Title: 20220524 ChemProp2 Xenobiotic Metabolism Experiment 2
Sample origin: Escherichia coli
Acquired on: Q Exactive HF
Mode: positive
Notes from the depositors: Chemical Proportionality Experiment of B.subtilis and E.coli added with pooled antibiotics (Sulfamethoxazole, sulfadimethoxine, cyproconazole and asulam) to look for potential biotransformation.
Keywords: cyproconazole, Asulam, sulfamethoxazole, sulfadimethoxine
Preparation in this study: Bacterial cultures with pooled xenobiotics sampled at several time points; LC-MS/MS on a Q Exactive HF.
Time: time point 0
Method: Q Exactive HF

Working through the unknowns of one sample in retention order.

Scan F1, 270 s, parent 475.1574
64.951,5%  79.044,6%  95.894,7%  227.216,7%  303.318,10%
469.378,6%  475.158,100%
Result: Tentative composition C22H28NaO10+. Another ion of the same compound would help confirm this.

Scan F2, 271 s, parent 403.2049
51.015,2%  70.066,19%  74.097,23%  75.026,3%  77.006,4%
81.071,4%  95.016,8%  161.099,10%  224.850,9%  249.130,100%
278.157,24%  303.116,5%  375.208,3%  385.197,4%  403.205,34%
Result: Tentative formulas, best first: C22H31N2O3S+ 0.77. The first would be C22H30N2O3S as [M+H]+. If C22H31N2O3S+: fragments: 303.116 C16H19N2O2S+, 278.157 C16H24NOS+, 249.130 C15H21OS+, 161.099 C8H17OS+, 95.016 C2H7O2S+, 81.071 C6H9+, 74.097 C4H12N+, 70.066 C4H8N+. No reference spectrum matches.

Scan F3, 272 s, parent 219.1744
53.039,10% [C4H5+]  83.090,4%  95.049,18% [C6H7O+]  105.045,9%  141.000,20%
177.127,5% [C12H17O+ (loss of C3H6)]  203.143,22% [C14H19O+ (loss of CH4)]  219.174,100% [precursor]
Result: Ion C15H23O+, likely [M+H]+ of C15H22O; structure open.

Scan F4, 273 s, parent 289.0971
76.068,3%  155.935,3%  167.060,5% [C11H7N2+]  167.170,3%  185.071,100% [C11H9N2O+]
187.039,3%  213.066,32% [C12H9N2O2+ (loss of C6H4)]  219.021,25%  289.097,23% [precursor]
Result: [M+H]+ of C18H12N2O2; best candidate, uncertain: Eudistomin y1, O=C(c1ccc(O)cc1)c1nccc2c1[nH]c1ccccc12.
Candidates for C18H12N2O2 [M+H]+, with the chance of each: Eudistomin y1, O=C(c1ccc(O)cc1)c1nccc2c1[nH]c1ccccc12: 0.52; none of these: 0.48

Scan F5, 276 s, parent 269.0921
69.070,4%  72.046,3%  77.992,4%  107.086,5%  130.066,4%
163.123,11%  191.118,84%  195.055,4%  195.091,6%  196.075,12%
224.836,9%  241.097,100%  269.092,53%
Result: Neutral losses: CO to 241.097. No formula scored well. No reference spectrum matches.

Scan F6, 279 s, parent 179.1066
55.035,4%  57.071,53% [C4H9+]  59.050,6% [C3H7O+]  91.055,4% [C7H7+ (loss of C4H8O2)]  95.049,5% [C6H7O+ (loss of C5H8O)]
121.101,4% [C9H13+ (loss of C2H2O2)]  123.044,19% [C7H7O2+ (loss of C4H8)]  133.100,4% [C10H13+ (loss of CH2O2)]  155.975,9%  161.096,7% [C11H13O+ (loss of H2O)]
164.039,6%  179.106,100% [precursor]
Result: [M+H]+ of C11H14O2; best candidate, uncertain: 4-tert-Butylbenzoic acid, CC(C)(C)c1ccc(C(=O)O)cc1.
Candidates for C11H14O2 [M+H]+, with the chance of each: 4-tert-Butylbenzoic acid, CC(C)(C)c1ccc(C(=O)O)cc1: 0.60; none of these: 0.40

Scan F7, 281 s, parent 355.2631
81.070,15% [C6H9+]  91.058,20%  93.070,10% [C7H9+]  95.086,12% [C7H11+]  105.070,9% [C8H9+]
107.086,12% [C8H11+]  109.101,10% [C8H13+]  119.086,12% [C9H11+]  121.101,11% [C9H13+]  131.086,10% [C10H11+]
133.101,11% [C10H13+]  145.101,23% [C11H13+]  147.116,12% [C11H15+]  159.116,20% [C12H15+]  185.132,10% [C14H17+]
199.148,14% [C15H19+]  211.147,9%  213.163,16% [C16H21+]  227.180,10% [C17H23+]  245.153,10% [C16H21O2+]
285.009,17%  355.263,100% [precursor]
Result: Ion C24H35O2+, likely [M+H-2H2O]+ of C24H38O4; structure open.
Candidates for C24H38O4 [M+H-2H2O]+, with the chance of each: Apocholic acid, CC(CCC(=O)O)C1CCC2=C3CCC4CC(O)CCC4(C)C3CC(O)C21C: 0.19; CC(CCC(=O)O)C1CCC2C3C(O)CC4CCC=CC4(C)C3CC(O)C12C: 0.06; none of these: 0.75

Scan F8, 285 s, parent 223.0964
55.037,3%  69.071,3%  91.057,4%  133.169,3%  149.023,100% [C8H5O3+ (loss of C4H10O)]
177.054,13% [C10H9O3+ (loss of C2H6O)]
Result: Likely Diethyl phthalate, CCOC(=O)c1ccccc1C(=O)OCC (C12H14O4, [M+H]+).
Candidates for C12H14O4 [M+H]+, with the chance of each: Diethyl phthalate, CCOC(=O)c1ccccc1C(=O)OCC: 0.84; none of these: 0.16

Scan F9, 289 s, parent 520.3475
52.966,5%  74.950,5%  87.044,20% [C4H7O2+]  91.054,16% [C7H7+]  92.951,6%
131.070,6% [C6H11O3+]  133.101,100% [C10H13+]  221.199,30%  494.097,7%
Result: Tentative composition C26H50NO9+.

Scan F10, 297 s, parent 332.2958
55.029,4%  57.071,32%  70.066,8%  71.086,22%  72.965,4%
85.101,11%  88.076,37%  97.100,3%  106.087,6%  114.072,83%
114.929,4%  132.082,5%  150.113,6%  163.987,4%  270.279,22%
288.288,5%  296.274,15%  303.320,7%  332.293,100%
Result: Neutral losses: 2 H2O to 296.274. Fragments with one fitting formula: 106.087 C4H12NO2+, 88.076 C4H10NO+, 85.101 C6H13+, 70.066 C4H8N+. No formula scored well. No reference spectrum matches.

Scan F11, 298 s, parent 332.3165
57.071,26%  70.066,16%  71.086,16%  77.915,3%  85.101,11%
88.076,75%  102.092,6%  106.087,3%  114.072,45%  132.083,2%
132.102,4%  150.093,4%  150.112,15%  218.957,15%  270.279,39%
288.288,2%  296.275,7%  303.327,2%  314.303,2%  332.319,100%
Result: Fragments with one fitting formula: 150.112 C6H16NO3+, 102.092 C5H12NO+, 88.076 C4H10NO+, 85.101 C6H13+, 70.066 C4H8N+. Often a marker: 70.066 (proline immonium); isomers are possible. No formula scored well. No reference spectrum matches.

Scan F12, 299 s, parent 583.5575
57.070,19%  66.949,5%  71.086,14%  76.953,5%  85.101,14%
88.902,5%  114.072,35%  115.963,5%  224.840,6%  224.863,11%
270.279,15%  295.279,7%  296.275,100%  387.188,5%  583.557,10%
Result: Fragments with one fitting formula: 85.101 C6H13+, 71.086 C5H11+, 57.070 C4H9+. No formula scored well. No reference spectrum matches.

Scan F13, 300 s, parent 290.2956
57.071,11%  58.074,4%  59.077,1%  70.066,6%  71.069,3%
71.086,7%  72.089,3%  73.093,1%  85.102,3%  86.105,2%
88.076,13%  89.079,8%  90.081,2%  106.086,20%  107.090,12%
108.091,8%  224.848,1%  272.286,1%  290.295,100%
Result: Fragments with one fitting formula: 88.076 C4H10NO+, 85.102 C6H13+. No formula scored well. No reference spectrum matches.

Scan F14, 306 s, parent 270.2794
57.070,10% [C4H9+]  63.921,3%  70.066,10% [C4H8N+]  71.086,9% [C5H11+]  85.101,3% [C6H13+]
88.076,41% [C4H10NO+]  102.091,11% [C5H12NO+]  241.108,3%  270.279,100% [precursor]
Result: [M+H]+ of C17H35NO; a weak lead is 4-tridecylmorpholine, CCCCCCCCCCCCCN1CCOCC1 or something close to it.
Candidates for C17H35NO [M+H]+, with the chance of each: 4-tridecylmorpholine, CCCCCCCCCCCCCN1CCOCC1: 0.68; 4-(11-methyldodecyl)morpholine, CC(C)CCCCCCCCCCN1CCOCC1: 0.03; none of these: 0.29

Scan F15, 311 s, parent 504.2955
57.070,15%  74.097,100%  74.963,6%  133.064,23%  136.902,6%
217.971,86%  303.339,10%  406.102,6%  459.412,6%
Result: Fragments with one fitting formula: 74.097 C4H12N+, 57.070 C4H9+. No formula scored well. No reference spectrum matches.

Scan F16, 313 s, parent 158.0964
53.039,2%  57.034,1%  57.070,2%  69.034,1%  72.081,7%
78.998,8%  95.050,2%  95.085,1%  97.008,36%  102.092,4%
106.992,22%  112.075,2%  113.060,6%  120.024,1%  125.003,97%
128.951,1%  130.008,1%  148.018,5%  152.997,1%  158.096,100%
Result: No formula scored well. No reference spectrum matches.

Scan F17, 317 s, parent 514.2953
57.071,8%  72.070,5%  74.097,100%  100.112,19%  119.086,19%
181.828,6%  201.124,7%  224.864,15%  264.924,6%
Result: Fragments with one fitting formula: 119.086 C9H11+, 100.112 C6H14N+, 74.097 C4H12N+. Tentative formulas, best first: C33H40NO4+ 0.49. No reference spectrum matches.

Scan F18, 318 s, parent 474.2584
55.055,8% [C4H7+]  57.034,8% [C3H5O+]  57.071,8% [C4H9+]  67.055,9% [C5H7+]  69.070,20% [C5H9+]
71.086,5% [C5H11+]  81.070,15% [C6H9+]  83.086,17% [C6H11+]  93.070,6% [C7H9+]  95.086,13% [C7H11+]
97.101,12% [C7H13+]  107.086,5% [C8H11+]  109.101,5% [C8H13+]  111.117,5% [C8H15+]  120.966,100%
121.101,11% [C9H13+]  135.117,8% [C10H15+]  164.008,52% [C2H8NNaO4P+]  195.002,5% [C3H9NaO6P+]  311.257,89% [C19H35O3+]
333.239,7% [C19H34NaO3+]  431.216,33% [C19H37NaO7P+ (loss of C2H5N)]
Result: The ion is C21H42NNaO7P+. Likely class: Glycerophospholipids.

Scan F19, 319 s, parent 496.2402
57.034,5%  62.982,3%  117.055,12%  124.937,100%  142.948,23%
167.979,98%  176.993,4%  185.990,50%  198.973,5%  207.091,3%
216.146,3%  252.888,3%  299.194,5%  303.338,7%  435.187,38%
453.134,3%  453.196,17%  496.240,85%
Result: Fragments with one fitting formula: 117.055 C5H9O3+, 57.034 C3H5O+. No formula scored well. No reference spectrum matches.

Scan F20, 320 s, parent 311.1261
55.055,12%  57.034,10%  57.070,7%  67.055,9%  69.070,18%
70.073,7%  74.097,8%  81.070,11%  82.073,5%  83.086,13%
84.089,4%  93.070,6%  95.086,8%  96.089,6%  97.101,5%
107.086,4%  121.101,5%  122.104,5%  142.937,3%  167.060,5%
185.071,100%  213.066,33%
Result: Fragments with one fitting formula: 97.101 C7H13+, 95.086 C7H11+, 93.070 C7H9+, 83.086 C6H11+, 81.070 C6H9+, 74.097 C4H12N+, 69.070 C5H9+, 67.055 C5H7+, 57.070 C4H9+. No formula scored well. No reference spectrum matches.

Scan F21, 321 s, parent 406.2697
57.070,4% [C4H9+]  74.097,27% [C4H12N+]  165.055,100% [C9H9O3+]  294.090,3%  333.178,7%
Result: Tentative composition C22H36N3O4+.

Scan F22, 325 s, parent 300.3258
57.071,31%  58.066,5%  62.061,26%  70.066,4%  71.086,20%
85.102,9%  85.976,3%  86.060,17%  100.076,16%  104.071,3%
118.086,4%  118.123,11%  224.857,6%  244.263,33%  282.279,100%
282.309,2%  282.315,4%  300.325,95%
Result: Ion C19H42NO+, likely [M+H]+ of C19H41NO; structure open.
